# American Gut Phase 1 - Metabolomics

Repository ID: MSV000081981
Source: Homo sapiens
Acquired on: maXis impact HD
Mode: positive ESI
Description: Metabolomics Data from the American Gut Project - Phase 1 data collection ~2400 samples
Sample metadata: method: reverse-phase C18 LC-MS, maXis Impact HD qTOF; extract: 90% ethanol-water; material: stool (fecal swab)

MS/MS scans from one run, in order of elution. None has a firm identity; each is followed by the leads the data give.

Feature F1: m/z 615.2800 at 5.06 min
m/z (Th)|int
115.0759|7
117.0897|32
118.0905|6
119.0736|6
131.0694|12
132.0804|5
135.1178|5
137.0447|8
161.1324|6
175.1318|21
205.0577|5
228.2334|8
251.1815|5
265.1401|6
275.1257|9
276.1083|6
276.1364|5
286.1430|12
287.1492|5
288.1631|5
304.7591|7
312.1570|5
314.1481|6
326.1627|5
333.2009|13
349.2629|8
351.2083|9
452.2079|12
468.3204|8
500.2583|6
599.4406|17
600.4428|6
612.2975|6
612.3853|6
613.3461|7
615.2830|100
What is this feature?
Low-mass fragments fit 161.1324 C12H17+, 132.0804 C9H10N+.

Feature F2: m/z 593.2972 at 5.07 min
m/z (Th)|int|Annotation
118.0628|6|
119.0718|3|
120.0802|8|C8H10N+
136.0766|4|
146.0598|47|C9H8NO+
147.0624|5|
182.0809|6|C9H12NO3+
182.1534|12|C11H20NO+
183.1587|3|
203.0818|60|C11H11N2O2+
204.0826|7|
210.1480|19|C12H20NO2+
211.1486|3|
219.0797|5|C16H11O+
223.0739|4|
236.1060|16|C16H14NO+
237.1107|4|
239.1035|8|
264.1000|3|
265.0852|9|C17H13O3+
282.1136|12|C20H14N2+•
283.1151|5|
293.1280|5|C18H17N2O2+
308.1239|15|C14H18N3O5+
310.1397|5|C14H20N3O5+
327.1359|6|
329.2209|19|C20H29N2O2+
339.1341|11|C19H19N2O4+
355.2022|12|C21H27N2O3+
356.2036|3|
384.1546|57|C20H22N3O5+
385.1581|10|
412.2230|8|C23H30N3O4+
575.2915|3|
591.3762|3|
593.2963|100|precursor
What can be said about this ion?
Best ion formula, uncertain: C32H41N4O7+.

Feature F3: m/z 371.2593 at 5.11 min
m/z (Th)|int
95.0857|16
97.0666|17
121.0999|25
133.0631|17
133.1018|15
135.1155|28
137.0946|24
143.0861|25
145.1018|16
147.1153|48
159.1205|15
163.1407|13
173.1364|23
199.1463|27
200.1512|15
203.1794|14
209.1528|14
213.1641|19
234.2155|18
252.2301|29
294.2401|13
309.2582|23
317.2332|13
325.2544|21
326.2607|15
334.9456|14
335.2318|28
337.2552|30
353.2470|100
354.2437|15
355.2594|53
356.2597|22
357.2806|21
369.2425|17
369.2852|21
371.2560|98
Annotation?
The ion is C24H35O3+. A better scan would help confirm this.

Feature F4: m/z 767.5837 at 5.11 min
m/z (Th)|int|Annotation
121.1008|5|C9H13+
145.1024|5|
161.1273|5|
163.1456|6|
187.1470|6|C14H19+
189.1623|6|
193.1196|5|
199.1427|5|
201.1636|5|C15H21+
215.1769|5|
261.1821|6|
269.1934|5|
295.2523|4|
309.2541|11|
325.2485|5|
337.2589|9|C17H37O6+
338.2541|10|
339.2633|12|
353.2456|8|C24H33O2+
355.2597|24|
356.2628|10|
357.2780|100|C24H37O2+
358.2425|6|
358.2831|29|
359.2836|5|
371.2585|14|C24H35O3+
372.2584|15|
373.2713|30|C24H37O3+
374.2765|13|
375.2882|34|C24H39O3+
376.2887|7|
390.2635|4|
391.2836|34|C24H39O4+
392.2855|7|
765.4261|5|
767.5881|5|precursor
Identity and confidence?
[M+H]+ of C48H78O7; a weak lead is CC(CCC(=O)OC1CCC2(C)C(C1)CC(O)C1C2CCC2(C)C(C(C)CCC(=O)O)CCC12)C1CCC2C3C(O)CC4CC(O)CCC4(C)C3CCC12C or something close to it. Likely class: Steroids and steroid derivatives.
Ranked candidates for C48H78O7 [M+H]+: CC(CCC(=O)OC1CCC2(C)C(CCC3C2CC(O)C2(C)C(C(C)CCC(=O)O)CCC32)C1)C1CCC2C3CCC4CC(O)CCC4(C)C3CC(O)C12C, p=0.10; CC(CCC(=O)OC1CCC2(C)C(C1)CC(O)C1C2CCC2(C)C(C(C)CCC(=O)O)CCC12)C1CCC2C3C(O)CC4CC(O)CCC4(C)C3CCC12C, p=0.10; CC(CCC(=O)O)C1CCC2C3C(O)CC4CC(OC(=O)CCC(C)C5CCC6C7CCC8CC(O)CCC8(C)C7CC(O)C56C)CCC4(C)C3CCC12C, p=0.04; CC(CCC(=O)OC1CCC2(C)C(CCC3C2CC(O)C2(C)C(C(C)CCC(=O)O)CCC32)C1)C1CCC2C3C(O)CC4CC(O)CCC4(C)C3CCC12C, p=0.03; not listed, p=0.73

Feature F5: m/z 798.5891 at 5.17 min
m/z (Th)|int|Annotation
145.1002|2|
213.1643|2|
215.1775|5|
245.1528|3|
294.2439|3|
309.2572|30|C23H33+
310.2618|7|
325.2481|2|
327.2692|3|
337.2549|8|
338.2573|3|
355.2634|31|C24H35O2+
356.2700|12|C24H36O2+•
357.2727|3|
371.2566|5|C24H35O3+
372.2580|3|
373.2724|53|C24H37O3+
374.2784|15|
389.2682|6|C24H37O4+
391.2836|100|C24H39O4+
392.2893|25|
393.2883|4|
406.2948|4|
407.3029|2|
408.3103|47|C24H42NO4+
409.2385|4|
409.3131|17|
410.3156|3|
411.2481|13|
412.2563|5|
413.2652|98|
414.2693|10|
431.2789|3|
796.4844|2|
798.5872|2|precursor
What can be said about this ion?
Best ion formula, uncertain: C48H80NO8+. This ion alone may not settle the call.

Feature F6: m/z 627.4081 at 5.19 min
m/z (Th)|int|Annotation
83.0583|2|
84.0432|8|
101.0718|3|
129.0673|3|
130.0494|16|C5H8NO3+
147.0752|7|C5H11N2O3+
211.1175|3|
213.0827|3|
223.0742|3|
239.1217|2|
240.0977|9|C10H14N3O4+
240.2303|2|
241.0823|17|
242.0856|4|
242.2471|28|C15H32NO+
243.2508|6|
257.1262|39|
258.1091|32|C12H18O6+•
259.1130|3|
275.1351|100|C10H19N4O5+
276.1384|13|
325.2863|2|
353.2791|17|C20H37N2O3+
354.2863|4|
369.1393|3|
481.3398|12|
482.3400|4|
542.0286|2|
610.3879|5|
624.0339|19|
625.0422|4|
625.2849|2|
625.3622|4|
627.4095|25|precursor
What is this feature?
Ion C30H55N6O8+, likely [M+H]+ of C30H54N6O8; structure open. Likely class: Polypeptides.
Ranked candidates for C30H54N6O8 [M+H]+: CCC(C)CCCCCCCCCCC(=O)NC(CCC(N)=O)C(=O)NC(CCC(N)=O)C(=O)NC(CCC(N)=O)C(=O)O (in silico), p=0.06; CCCCCCCCCCCCCCC(=O)NC(CCC(N)=O)C(=O)NC(CCC(N)=O)C(=O)NC(CCC(N)=O)C(=O)O (in silico), p=0.05; CC(C)CCCCCCCCCCCC(=O)NC(CCC(N)=O)C(=O)NC(CCC(N)=O)C(=O)NC(CCC(N)=O)C(=O)O (in silico), p=0.04; not listed, p=0.85

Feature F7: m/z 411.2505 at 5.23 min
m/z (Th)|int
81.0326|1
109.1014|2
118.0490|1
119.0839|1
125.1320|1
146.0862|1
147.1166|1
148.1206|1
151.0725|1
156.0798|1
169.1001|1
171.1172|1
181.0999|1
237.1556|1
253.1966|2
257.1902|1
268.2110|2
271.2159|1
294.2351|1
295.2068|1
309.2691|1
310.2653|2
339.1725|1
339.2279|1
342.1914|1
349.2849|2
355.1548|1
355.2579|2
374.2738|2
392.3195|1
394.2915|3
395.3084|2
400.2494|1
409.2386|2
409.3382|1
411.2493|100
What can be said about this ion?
Best ion formula, uncertain: C24H36NaO4+.

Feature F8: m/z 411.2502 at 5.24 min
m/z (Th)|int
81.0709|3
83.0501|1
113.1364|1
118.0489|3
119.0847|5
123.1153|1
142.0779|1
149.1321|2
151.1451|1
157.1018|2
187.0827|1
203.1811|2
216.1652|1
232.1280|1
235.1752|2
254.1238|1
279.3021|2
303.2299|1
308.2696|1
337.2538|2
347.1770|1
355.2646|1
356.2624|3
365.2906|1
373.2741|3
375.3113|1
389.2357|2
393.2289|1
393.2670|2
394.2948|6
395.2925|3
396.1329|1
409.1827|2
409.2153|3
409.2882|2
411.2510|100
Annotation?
Best ion formula, uncertain: C24H36NaO4+. A better scan would help confirm this.

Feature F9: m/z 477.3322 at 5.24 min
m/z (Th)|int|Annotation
81.0710|3|
90.0527|2|
107.0866|2|
119.0845|3|C9H11+
121.0993|2|
123.1161|2|C9H15+
131.0855|3|C10H11+
135.1160|2|C10H15+
141.0656|39|C6H9N2O2+
142.0685|3|
145.1001|2|C11H13+
149.0964|5|C10H13O+
149.1301|2|
163.1112|2|C11H15O+
165.0902|7|C10H13O2+
175.1144|2|
182.0818|2|
191.1105|2|
203.1798|2|C15H23+
231.1453|3|
282.1781|2|
306.2854|3|
333.1841|2|
389.2808|2|C23H37N2O3+ (loss of C4H8O2)
417.3107|8|C25H41N2O3+ (loss of C2H4O2)
423.3264|3|
439.2831|2|
440.2644|2|
441.3367|4|
442.3308|2|
457.3251|3|
459.3145|3|
460.3210|2|
474.3296|3|
475.3126|7|
477.3320|100|precursor
Best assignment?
Best ion formula, uncertain: C27H45N2O5+.

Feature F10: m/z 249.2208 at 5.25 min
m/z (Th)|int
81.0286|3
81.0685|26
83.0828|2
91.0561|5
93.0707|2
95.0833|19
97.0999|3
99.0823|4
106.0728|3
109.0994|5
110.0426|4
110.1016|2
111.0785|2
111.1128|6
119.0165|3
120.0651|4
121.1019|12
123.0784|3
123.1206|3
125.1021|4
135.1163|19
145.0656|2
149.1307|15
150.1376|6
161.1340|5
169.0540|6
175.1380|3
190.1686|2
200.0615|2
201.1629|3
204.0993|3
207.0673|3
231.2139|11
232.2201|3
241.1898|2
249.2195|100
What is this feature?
The ion is C17H29O+.

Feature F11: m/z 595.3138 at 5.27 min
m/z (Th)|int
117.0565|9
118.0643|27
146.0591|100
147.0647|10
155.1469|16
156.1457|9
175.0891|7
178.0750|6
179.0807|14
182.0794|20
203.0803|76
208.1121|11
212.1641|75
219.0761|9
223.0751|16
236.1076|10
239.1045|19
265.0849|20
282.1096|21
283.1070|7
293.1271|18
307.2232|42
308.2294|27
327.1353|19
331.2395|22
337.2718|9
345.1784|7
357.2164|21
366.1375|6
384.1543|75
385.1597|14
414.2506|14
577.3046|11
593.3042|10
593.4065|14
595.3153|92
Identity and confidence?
Losses from the precursor: H2O to 577.3046. Low-mass fragments fit 118.0643 C8H8N+.

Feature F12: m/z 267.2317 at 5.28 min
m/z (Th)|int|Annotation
81.0691|33|C6H9+
83.0842|5|
95.0847|60|C7H11+
97.1024|9|
98.9821|32|
107.0844|17|C8H11+
109.0999|23|
110.0732|4|
110.1055|4|
111.1169|5|C8H15+
116.9939|5|
121.0997|14|
123.1172|14|C9H15+
127.0769|4|
133.1012|9|C10H13+
135.1146|20|
136.1225|11|
137.1289|6|
147.0749|3|
149.1323|41|C11H17+
150.1353|10|
151.1200|4|
163.1268|4|
163.1494|6|
165.1591|3|
171.1365|6|
177.1617|5|
179.1807|3|
185.1544|12|
186.1600|5|
191.1781|5|C14H23+ (loss of C3H8O2)
207.2115|4|
231.2110|7|C17H27+ (loss of 2 H2O)
249.2189|29|
250.2248|6|
267.2319|100|precursor
Identity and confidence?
Ion C17H31O2+, likely [M+H]+ of C17H30O2; structure open. A better scan would help confirm this.

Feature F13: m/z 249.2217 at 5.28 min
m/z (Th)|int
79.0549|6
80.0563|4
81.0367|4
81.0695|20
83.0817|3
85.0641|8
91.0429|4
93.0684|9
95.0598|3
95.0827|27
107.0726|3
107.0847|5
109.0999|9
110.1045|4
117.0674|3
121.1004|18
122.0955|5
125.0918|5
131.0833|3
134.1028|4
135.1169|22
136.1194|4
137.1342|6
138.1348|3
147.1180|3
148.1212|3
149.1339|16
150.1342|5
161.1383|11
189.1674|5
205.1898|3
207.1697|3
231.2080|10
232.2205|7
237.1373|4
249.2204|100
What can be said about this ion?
Best ion formula, uncertain: C17H29O+.

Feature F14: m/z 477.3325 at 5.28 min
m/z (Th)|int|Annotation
81.0683|1|
109.0965|2|
114.1184|1|
120.0882|1|
123.0567|2|
123.0807|1|
141.0654|43|C6H9N2O2+
142.0668|3|
149.0955|6|C10H13O+
149.1324|1|
165.0897|7|C10H13O2+
185.1304|1|
189.1263|4|C13H17O+
191.1104|1|
205.1239|1|
205.1553|1|
293.1821|1|
305.2482|1|
305.3516|1|
306.2812|4|
311.1974|1|
417.3077|6|
419.3184|2|
423.3273|1|
425.3016|1|
425.3378|1|
439.3180|1|
442.3412|1|
457.3041|3|
459.2680|2|
460.3290|1|
461.3164|2|
474.3282|2|
475.3027|3|
475.3564|2|
477.3311|100|precursor
What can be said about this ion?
Best ion formula, uncertain: C27H45N2O5+.

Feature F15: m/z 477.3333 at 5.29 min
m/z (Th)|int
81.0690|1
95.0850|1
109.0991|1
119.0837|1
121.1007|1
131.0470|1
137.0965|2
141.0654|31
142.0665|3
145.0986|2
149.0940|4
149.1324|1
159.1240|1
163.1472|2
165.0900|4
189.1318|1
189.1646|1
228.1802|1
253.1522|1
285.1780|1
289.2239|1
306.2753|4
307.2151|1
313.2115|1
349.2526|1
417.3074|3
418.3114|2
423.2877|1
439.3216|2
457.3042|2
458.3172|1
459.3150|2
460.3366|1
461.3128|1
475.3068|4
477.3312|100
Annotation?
Best ion formula, uncertain: C30H46NaO3+. This ion alone may not settle the call.

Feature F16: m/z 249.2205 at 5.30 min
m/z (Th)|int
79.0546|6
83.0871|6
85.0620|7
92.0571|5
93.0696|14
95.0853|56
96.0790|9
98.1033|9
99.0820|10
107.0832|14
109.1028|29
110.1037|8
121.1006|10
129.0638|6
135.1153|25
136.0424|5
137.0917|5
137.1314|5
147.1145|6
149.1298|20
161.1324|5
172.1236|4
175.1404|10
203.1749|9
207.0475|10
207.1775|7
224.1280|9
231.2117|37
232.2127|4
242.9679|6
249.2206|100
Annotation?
The ion is C17H29O+. A better scan would help confirm this.
